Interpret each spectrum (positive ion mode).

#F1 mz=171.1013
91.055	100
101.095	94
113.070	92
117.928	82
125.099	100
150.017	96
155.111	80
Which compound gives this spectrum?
Best ion formula, uncertain: C9H15O3+. Another ion of the same compound would help confirm this. tR 199 s.

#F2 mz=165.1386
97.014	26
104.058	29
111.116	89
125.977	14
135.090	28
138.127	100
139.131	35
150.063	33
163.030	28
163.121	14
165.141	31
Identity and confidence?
Best ion formula, uncertain: C10H17N2+. This spectrum alone may not be enough to confirm it. tR 267 s.

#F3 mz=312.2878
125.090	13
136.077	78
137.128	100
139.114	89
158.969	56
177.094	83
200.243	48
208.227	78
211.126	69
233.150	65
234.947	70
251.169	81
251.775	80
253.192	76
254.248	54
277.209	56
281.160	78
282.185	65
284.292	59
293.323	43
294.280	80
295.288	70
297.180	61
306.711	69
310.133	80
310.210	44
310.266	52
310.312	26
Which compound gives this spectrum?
Best ion formula, uncertain: C19H38NO2+. This scan alone may not settle the call. Some main peaks are unassigned, so the spectrum may be mixed. tR 311 s.

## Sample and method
Organism: Homo sapiens
MS platform: maXis
Preparation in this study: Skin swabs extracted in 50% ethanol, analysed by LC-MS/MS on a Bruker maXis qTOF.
Time: day 1
Material: facial skin swab
Project: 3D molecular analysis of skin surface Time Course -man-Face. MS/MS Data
